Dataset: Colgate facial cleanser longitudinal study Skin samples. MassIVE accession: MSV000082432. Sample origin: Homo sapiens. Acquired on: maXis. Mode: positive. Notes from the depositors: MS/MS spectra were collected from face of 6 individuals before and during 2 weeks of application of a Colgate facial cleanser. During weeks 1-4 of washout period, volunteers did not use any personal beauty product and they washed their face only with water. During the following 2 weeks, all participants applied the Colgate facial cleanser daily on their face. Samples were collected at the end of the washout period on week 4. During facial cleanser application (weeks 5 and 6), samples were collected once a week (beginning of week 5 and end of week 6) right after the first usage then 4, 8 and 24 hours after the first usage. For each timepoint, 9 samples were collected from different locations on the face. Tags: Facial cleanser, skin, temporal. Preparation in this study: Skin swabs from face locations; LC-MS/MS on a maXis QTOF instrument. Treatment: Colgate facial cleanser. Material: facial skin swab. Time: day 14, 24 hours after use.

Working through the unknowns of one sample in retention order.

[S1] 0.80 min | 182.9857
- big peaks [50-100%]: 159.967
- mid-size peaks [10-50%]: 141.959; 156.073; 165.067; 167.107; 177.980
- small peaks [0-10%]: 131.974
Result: Likely inorganic or metal-containing ion. (p = 0.80)

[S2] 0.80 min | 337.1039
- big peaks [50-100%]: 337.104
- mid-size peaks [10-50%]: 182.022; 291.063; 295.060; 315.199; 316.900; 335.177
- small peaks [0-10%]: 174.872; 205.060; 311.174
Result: Tentative composition C18H18NaO5+. Another ion of the same compound would help confirm this.

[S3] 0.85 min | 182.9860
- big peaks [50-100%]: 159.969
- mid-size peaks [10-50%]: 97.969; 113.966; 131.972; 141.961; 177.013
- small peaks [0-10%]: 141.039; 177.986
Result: Likely inorganic or metal-containing ion. (p = 0.80)

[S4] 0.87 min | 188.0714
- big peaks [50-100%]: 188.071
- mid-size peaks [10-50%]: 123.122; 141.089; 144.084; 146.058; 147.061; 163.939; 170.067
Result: Tentative composition C11H10NO2+.

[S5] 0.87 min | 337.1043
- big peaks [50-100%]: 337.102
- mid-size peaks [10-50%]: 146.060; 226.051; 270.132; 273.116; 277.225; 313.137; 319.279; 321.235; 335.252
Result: Tentative composition C18H18NaO5+. Another ion of the same compound would help confirm this. Much of the strong signal is not assigned to this ion.

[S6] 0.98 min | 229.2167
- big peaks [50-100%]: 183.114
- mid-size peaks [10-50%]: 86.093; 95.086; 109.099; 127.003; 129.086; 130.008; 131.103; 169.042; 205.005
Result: Tentative composition C14H29O2+. A better scan would help confirm this. Much of the strong signal is not assigned to this ion.

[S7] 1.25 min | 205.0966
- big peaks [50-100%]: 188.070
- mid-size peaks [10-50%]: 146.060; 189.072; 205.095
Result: Likely Tryptophan, NC(Cc1c[nH]c2ccccc12)C(=O)O (C11H12N2O2, [M+H]+). Class: Indoles and derivatives. (p = 0.83).
Chance of each structure for C11H12N2O2 [M+H]+: Tryptophan, NC(Cc1c[nH]c2ccccc12)C(=O)O: 83%; none of these: 17%
Fragment ions: m/z 205.095 precursor; m/z 188.070 C11H10NO2+ loss of NH3; m/z 146.060 C9H8NO+ loss of C2H5NO

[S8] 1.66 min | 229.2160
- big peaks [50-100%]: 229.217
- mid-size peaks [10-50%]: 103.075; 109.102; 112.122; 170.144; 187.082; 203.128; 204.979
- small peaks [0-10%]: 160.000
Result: Likely formula C14H28O2 ([M+H]+, ion C14H29O2+).

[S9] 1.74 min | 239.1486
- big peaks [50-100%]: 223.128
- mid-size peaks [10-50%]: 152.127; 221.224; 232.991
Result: Tentative composition C10H23O6+. A better scan would help confirm this.

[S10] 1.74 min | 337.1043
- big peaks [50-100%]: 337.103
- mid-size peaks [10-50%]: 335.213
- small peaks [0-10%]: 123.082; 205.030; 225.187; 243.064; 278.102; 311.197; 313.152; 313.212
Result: Tentative composition C18H18NaO5+. Another ion of the same compound would help confirm this.

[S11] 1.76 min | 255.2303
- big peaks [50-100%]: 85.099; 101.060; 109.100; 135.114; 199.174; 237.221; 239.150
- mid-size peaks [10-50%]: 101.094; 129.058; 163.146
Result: Mass differences fit H2O to 237.221. No confident formula. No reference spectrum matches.

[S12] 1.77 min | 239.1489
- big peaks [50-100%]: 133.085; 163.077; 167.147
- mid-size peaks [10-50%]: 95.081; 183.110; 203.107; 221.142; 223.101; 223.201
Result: Ion formula C10H23O6+; adduct and structure open. A better scan would help confirm this.

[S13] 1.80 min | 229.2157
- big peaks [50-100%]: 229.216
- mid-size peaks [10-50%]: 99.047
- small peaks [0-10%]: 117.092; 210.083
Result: Likely formula C14H28O2 ([M+H]+, ion C14H29O2+).

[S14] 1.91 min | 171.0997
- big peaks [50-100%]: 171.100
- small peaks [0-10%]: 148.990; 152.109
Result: Tentative composition C7H16NaO3+. A better scan would help confirm this.

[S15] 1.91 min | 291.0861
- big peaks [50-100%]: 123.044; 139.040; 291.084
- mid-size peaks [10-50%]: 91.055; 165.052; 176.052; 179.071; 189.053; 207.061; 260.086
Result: Tentatively epicatechin, Oc1cc(O)c2c(c1)OC(c1ccc(O)c(O)c1)C(O)C2 or a related isomer (C15H14O6, [M+H]+).

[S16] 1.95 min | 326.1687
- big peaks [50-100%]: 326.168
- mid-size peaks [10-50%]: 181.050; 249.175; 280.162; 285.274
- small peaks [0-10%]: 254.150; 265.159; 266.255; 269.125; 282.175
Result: Tentative composition C15H24N3O5+. A better scan would help confirm this.

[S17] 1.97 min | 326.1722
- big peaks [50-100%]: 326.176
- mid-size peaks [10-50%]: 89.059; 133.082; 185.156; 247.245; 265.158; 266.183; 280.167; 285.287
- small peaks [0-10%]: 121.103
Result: Tentative composition C20H24NO3+. A better scan would help confirm this.

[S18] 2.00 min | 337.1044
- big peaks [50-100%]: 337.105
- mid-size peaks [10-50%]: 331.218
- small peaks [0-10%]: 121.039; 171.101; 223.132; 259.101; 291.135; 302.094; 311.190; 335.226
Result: Tentative composition C18H18NaO5+. Another ion of the same compound would help confirm this.

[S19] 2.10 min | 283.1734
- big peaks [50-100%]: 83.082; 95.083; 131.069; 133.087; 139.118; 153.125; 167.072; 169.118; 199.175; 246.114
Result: Ion formula C12H27O7+; adduct and structure open. A better scan would help confirm this. Much of the strong signal is not assigned to this ion.

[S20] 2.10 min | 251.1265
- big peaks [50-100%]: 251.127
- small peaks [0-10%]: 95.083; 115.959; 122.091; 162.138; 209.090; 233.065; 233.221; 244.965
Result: Tentative composition C12H20NaO4+. A better scan would help confirm this.

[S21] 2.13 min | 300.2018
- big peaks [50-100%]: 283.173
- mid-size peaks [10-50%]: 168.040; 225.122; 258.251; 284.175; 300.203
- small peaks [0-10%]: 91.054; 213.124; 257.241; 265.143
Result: Tentative composition C12H30NO7+. Another ion of the same compound would help confirm this. (p = 0.75).
Fragment ions: m/z 300.203 precursor; m/z 283.173 C12H27O7+ loss of NH3; m/z 91.054 C7H7+

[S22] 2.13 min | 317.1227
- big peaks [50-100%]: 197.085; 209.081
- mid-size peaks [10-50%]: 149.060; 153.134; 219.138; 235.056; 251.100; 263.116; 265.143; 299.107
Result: Tentative composition C14H21O8+. A better scan would help confirm this. Much of the strong signal is not assigned to this ion.

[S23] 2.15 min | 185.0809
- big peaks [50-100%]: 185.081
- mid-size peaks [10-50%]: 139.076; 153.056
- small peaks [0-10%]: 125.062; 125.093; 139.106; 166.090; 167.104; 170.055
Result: Likely formula C9H12O4 ([M+H]+, ion C9H13O4+).

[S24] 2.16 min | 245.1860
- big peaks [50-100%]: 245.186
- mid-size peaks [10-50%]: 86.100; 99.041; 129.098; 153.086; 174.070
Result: Ion formula C12H25N2O3+; adduct and structure open. A better scan would help confirm this.

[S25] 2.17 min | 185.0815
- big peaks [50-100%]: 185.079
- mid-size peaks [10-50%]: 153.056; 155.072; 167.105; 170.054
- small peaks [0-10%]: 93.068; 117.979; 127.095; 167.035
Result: Ion formula C9H13O4+; adduct and structure open. A better scan would help confirm this.

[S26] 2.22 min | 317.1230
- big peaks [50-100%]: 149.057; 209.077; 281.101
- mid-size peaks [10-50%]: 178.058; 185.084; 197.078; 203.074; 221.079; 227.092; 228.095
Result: Ion formula C14H21O8+; adduct and structure open. A better scan would help confirm this. Much of the strong signal is not assigned to this ion.

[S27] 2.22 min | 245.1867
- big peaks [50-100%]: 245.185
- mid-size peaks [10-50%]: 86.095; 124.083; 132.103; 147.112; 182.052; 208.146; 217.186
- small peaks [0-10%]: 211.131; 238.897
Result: Likely formula C12H24N2O3 ([M+H]+, ion C12H25N2O3+).

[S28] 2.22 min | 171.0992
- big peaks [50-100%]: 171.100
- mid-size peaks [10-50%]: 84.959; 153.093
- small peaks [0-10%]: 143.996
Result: Tentative composition C7H16NaO3+. Another ion of the same compound would help confirm this.

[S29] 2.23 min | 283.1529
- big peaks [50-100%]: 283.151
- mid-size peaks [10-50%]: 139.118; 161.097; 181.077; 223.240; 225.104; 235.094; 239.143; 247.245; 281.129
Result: Ion formula C15H23O5+; adduct and structure open. A better scan would help confirm this.

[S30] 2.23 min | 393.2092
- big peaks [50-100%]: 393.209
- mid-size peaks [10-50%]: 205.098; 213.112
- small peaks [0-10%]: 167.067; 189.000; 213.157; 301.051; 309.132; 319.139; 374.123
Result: Tentative composition C16H34NaO9+. Another ion of the same compound would help confirm this.

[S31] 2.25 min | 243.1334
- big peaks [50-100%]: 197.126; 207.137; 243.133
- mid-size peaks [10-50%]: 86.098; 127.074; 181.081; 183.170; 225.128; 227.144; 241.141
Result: Ion formula C11H19N2O4+; adduct and structure open. A better scan would help confirm this. Much of the strong signal is not assigned to this ion.

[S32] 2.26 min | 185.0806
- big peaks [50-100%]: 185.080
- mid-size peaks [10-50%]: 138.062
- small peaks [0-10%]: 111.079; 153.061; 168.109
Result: Tentative composition C9H13O4+. May be an in-source fragment.

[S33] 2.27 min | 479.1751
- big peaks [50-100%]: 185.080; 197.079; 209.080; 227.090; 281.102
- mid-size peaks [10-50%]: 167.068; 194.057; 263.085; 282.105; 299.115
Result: Likely Kelampayoside A, COc1cc(OC2OC(COC3OCC(O)(CO)C3O)C(O)C(O)C2O)cc(OC)c1OC or a close isomer (C20H30O13, [M+H]+). Class: Organooxygen compounds. (p = 0.85).
Chance of each structure for C20H30O13 [M+H]+: Kelampayoside A, COc1cc(OC2OC(COC3OCC(O)(CO)C3O)C(O)C(O)C2O)cc(OC)c1OC: 23%; COc1cc(OC2OC(COC3OCC(O)C(O)C3O)C(O)C(O)C2O)cc(OC)c1OC: 3%; none of these: 74%
Fragment ions: m/z 281.102 C14H17O6+ loss of C6H14O7; m/z 227.090 C11H15O5+; m/z 209.080 C11H13O4+; m/z 197.079 C10H13O4+; m/z 185.080 C9H13O4+

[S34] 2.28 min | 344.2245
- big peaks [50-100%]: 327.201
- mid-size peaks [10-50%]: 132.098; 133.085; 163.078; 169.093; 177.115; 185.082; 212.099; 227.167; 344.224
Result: [M+NH4]+ of C14H30O8; best candidate, uncertain: heptaethylene glycol, OCCOCCOCCOCCOCCOCCOCCO. A better scan would help confirm this. (p = 0.54).
Chance of each structure for C14H30O8 [M+NH4]+: heptaethylene glycol, OCCOCCOCCOCCOCCOCCOCCO: 54%; none of these: 46%
Fragment ions: m/z 344.224 precursor; m/z 327.201 C14H31O8+ loss of NH3; m/z 185.082 C9H13O4+ loss of C5H21NO4; m/z 133.085 C6H13O3+
